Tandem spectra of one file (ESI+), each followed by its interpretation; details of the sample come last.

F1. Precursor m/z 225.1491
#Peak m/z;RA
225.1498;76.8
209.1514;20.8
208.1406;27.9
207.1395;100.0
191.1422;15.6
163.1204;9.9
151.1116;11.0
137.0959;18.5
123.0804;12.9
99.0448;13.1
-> The ion is C13H21O3+. This scan alone may not settle the call. tR 188 s.

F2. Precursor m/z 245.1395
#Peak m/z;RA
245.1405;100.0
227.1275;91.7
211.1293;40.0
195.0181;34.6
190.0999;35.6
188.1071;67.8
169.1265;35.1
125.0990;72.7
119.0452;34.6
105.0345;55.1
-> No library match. No confident formula. Precursor loses H2O to 227.1275. tR 254 s.

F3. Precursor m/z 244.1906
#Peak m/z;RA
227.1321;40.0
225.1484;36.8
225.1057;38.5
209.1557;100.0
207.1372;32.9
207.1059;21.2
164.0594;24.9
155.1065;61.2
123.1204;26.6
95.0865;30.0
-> Best ion formula, uncertain: C13H26NO3+. Much of the strong signal is not assigned to this ion. tR 212 s.

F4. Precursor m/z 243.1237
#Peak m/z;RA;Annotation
243.1220;30.0;C12H19O5+ (precursor)
226.1167;16.5;
225.1518;15.7;
225.1132;100.0;C12H17O4+
197.1178;25.1;C11H17O3+
161.0966;19.7;C11H13O+
151.1088;16.8;
133.1016;29.9;C10H13+
105.0705;19.6;C8H9+
99.0096;15.9;
-> C12H19O5+; most likely C12H18O5 as [M+H]+. No structure assigned. Estimated probability 0.81. tR 214 s.

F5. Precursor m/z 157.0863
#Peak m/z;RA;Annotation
157.0871;36.3;C8H13O3+ (precursor)
139.0751;44.8;C8H11O2+
129.0930;32.0;
112.0846;13.0;
111.0801;100.0;C7H11O+
101.9929;8.6;
98.0684;8.5;
95.0858;17.3;C7H11+
84.0851;11.2;
83.0860;75.6;C6H11+
-> The ion is C8H13O3+. This scan alone may not settle the call. Estimated probability 0.98. tR 160 s.
Chance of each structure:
Suberic acid, O=C(O)CCCCCCC(=O)O as [M+H-H2O]+ (0.12)
3,3,5-trimethyloxane-2,6-dione, CC1CC(C)(C)C(=O)OC1=O as [M+H]+ (0.06)
3,3,5,5-tetramethyloxolane-2,4-dione, CC1(C)OC(=O)C(C)(C)C1=O as [M+H]+ (0.04)
something else (0.78)

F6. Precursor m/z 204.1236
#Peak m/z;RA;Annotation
204.1238;16.1;C9H18NO4+ (precursor)
188.1026;14.7;
187.0970;100.0;C9H15O4+
170.0894;9.9;
169.0838;22.7;
151.0744;13.4;C9H11O2+
141.0881;11.2;
123.0803;40.7;C8H11O+
105.0705;7.6;C8H9+
95.0839;9.5;
-> C9H18NO4+; most likely C9H14O4 as [M+NH4]+. No structure assigned. This scan alone may not settle the call. Estimated probability 0.90. tR 145 s.

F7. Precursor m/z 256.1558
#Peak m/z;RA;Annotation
240.1291;7.1;
239.1294;37.2;
164.0791;17.7;
163.0761;100.0;C10H11O2+
152.9274;2.8;
123.0419;3.2;
117.0917;20.8;C6H13O2+
106.0373;3.2;
105.0340;22.0;C7H5O+
99.0434;3.2;
-> Best ion formula, uncertain: C13H22NO4+. This scan alone may not settle the call. Estimated probability 0.90. tR 255 s.

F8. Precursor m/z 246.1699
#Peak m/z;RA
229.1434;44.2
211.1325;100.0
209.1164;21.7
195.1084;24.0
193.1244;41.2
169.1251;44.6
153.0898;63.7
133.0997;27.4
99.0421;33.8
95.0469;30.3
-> The ion is C12H24NO4+. Much of the strong signal is not assigned to this ion. tR 128 s.

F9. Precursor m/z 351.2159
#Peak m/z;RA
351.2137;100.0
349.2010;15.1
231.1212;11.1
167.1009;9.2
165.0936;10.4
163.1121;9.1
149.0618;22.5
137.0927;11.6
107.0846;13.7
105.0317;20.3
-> Best ion formula, uncertain: C18H32NaO5+. Another ion of the same compound would help confirm this. tR 272 s.

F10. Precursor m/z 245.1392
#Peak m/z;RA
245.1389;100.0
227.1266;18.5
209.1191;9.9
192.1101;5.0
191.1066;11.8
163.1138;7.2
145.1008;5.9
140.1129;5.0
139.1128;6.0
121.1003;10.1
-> The ion is C12H21O5+. tR 194 s.

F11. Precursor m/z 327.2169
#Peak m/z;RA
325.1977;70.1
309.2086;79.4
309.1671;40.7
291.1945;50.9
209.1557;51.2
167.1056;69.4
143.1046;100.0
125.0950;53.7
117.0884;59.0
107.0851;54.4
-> The ion is C18H31O5+. This scan alone may not settle the call. tR 204 s.

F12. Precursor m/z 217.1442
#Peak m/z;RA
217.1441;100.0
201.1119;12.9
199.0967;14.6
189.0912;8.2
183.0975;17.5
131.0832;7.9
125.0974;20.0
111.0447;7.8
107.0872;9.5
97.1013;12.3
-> Best ion formula, uncertain: C11H21O4+. tR 164 s.

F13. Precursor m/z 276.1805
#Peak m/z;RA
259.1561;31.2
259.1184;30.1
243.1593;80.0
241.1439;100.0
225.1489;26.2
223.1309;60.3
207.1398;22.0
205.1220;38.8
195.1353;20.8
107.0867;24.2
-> Best ion formula, uncertain: C13H26NO5+. This scan alone may not settle the call. tR 156 s.

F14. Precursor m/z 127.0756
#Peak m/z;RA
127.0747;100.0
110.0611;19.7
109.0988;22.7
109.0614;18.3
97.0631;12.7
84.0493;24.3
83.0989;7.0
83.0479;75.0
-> The ion is C7H11O2+. This scan alone may not settle the call. tR 216 s.

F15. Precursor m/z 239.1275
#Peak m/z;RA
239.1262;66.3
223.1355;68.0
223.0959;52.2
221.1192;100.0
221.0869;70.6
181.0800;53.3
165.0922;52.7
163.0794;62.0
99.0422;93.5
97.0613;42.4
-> Best ion formula, uncertain: C13H19O4+. Much of the strong signal is not assigned to this ion. tR 151 s.

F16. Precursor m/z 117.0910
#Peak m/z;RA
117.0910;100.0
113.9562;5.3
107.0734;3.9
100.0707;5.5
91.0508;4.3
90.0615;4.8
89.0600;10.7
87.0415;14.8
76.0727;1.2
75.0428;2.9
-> C6H13O2+; most likely C6H12O2 as [M+H]+. No structure assigned. tR 207 s.

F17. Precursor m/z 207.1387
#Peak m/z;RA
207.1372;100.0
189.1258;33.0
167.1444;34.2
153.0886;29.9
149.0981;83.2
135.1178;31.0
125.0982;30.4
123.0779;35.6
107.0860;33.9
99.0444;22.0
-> The ion is C13H19O2+. Much of the strong signal is not assigned to this ion. tR 151 s.

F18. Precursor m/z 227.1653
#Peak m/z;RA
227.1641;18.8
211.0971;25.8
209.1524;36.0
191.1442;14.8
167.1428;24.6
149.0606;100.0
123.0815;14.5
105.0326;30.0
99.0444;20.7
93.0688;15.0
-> C13H23O3+; most likely C13H22O3 as [M+H]+. No structure assigned. tR 256 s.

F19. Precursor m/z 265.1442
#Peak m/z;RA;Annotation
265.1445;100.0;C15H21O4+ (precursor)
249.1127;68.8;C14H17O4+
211.1139;10.5;
201.1276;12.7;C14H17O+
193.0873;17.0;
175.0764;12.4;C11H11O2+
161.0999;13.0;
159.0803;18.1;C11H11O+
147.0809;15.4;C10H11O+
119.0834;11.1;
-> C15H21O4+; most likely C15H20O4 as [M+H]+. No structure assigned. Estimated probability 0.83. tR 154 s.
Chance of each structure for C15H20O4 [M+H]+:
Michelenolide, C=C1C(=O)OC2C1CCC1(C)OC1CCC1(C)OC21 (0.04)
CC1=C2CC3OC3(C)CCC3OC3(C)CC2OC1=O (0.04)
Coronopilin, C=C1C(=O)OC2C1CCC(C)C1(O)CCC(=O)C21C (0.03)
something else (0.89)

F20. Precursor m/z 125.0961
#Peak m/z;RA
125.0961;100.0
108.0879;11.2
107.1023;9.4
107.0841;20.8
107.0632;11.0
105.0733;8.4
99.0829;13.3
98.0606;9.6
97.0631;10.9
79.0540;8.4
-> The ion is C8H13O+. tR 191 s.

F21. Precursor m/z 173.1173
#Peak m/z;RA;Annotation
173.1170;25.1;C9H17O3+ (precursor)
156.1446;20.6;
155.1096;36.0;
137.0956;88.1;C9H13O+
119.0866;20.9;C9H11+
113.0960;100.0;C7H13O+
109.1017;28.0;C8H13+
96.0863;23.5;
95.0861;80.1;C7H11+
93.0687;32.2;
-> C9H17O3+; most likely C9H16O3 as [M+H]+. No structure assigned. This scan alone may not settle the call. Estimated probability 0.74. tR 214 s.

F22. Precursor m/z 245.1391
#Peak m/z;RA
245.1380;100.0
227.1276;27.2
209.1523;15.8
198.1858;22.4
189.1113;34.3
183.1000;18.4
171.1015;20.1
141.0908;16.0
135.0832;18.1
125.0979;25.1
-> Best ion formula, uncertain: C12H21O5+. tR 186 s.

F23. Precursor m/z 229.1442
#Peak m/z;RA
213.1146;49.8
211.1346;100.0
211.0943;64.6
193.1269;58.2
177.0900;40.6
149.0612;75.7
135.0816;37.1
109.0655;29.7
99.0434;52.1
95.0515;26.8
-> Best ion formula, uncertain: C12H21O4+. Much of the strong signal is not assigned to this ion. tR 128 s.

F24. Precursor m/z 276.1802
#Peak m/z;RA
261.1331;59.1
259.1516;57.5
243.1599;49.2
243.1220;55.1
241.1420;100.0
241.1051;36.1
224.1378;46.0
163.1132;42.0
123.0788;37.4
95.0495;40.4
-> Best ion formula, uncertain: C13H26NO5+. This scan alone may not settle the call. tR 146 s.

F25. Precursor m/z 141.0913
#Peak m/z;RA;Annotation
141.0905;100.0;C8H13O2+ (precursor)
123.0770;28.3;
123.0386;22.6;
113.0984;19.3;
99.0804;23.0;C6H11O+
97.0641;52.4;C6H9O+
96.0552;18.5;
95.0861;80.8;C7H11+
95.0474;37.0;
80.9458;26.0;
-> C8H13O2+; most likely C8H12O2 as [M+H]+. No structure assigned. Estimated probability 0.76. tR 153 s.
Chance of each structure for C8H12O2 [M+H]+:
3-ethyl-2-hydroxy-4-methylcyclopent-2-en-1-one, CCC1=C(O)C(=O)CC1C (0.08)
4-oxo-oct-2-enal, CCCCC(=O)C=CC=O (0.04)
something else (0.88)

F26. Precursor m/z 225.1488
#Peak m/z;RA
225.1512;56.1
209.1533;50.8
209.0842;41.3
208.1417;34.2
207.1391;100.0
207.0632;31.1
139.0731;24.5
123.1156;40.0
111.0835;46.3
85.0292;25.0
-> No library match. No confident formula. Fragments with one fitting formula: 85.0292 C4H5O2+. tR 136 s.

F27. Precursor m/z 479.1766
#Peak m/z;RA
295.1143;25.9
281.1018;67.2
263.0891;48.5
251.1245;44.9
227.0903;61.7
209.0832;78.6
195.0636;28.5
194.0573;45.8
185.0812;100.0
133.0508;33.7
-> Likely Kelampayoside A, COc1cc(OC2OC(COC3OCC(O)(CO)C3O)C(O)C(O)C2O)cc(OC)c1OC or a close isomer (C20H30O13, [M+H]+). tR 136 s.

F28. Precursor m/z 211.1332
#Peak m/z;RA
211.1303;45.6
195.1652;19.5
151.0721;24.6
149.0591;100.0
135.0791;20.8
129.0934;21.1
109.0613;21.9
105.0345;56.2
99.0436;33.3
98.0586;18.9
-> The ion is C12H19O3+. Much of the strong signal is not assigned to this ion. tR 124 s.

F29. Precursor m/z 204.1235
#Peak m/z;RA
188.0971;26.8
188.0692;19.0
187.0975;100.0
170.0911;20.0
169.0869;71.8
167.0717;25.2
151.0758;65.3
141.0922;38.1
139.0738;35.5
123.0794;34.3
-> The ion is C9H18NO4+. tR 126 s.

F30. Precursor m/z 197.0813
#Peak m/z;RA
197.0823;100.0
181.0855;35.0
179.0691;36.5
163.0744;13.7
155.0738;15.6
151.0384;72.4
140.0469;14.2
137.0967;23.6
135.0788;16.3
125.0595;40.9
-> C10H13O4+; most likely C10H12O4 as [M+H]+. No structure assigned. tR 137 s.

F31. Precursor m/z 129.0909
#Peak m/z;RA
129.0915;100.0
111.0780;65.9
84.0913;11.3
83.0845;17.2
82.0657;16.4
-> C7H13O2+; most likely C7H12O2 as [M+H]+. No structure assigned. tR 134 s.

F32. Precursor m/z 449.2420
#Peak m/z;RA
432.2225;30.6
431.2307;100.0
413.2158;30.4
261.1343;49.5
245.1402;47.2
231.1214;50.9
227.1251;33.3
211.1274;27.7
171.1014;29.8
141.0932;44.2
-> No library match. No confident formula. Precursor loses H2O to 431.2307. tR 237 s.

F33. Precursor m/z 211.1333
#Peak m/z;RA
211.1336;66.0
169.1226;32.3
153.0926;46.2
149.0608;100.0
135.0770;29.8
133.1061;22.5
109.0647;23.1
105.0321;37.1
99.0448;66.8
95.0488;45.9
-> The ion is C12H19O3+. This scan alone may not settle the call. tR 144 s.

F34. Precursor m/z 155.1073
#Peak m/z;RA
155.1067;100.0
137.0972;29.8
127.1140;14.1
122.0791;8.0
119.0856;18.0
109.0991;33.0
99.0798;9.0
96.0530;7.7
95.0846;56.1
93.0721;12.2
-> The ion is C9H15O2+. This scan alone may not settle the call. tR 228 s.

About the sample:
Sample origin: Homo sapiens
Instrument: maXis
Preparation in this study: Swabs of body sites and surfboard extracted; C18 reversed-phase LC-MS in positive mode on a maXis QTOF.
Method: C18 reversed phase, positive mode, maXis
Material: skin swab: Eye
Title: Surferbiome Ireland
Keywords: surfer, american gut
Repository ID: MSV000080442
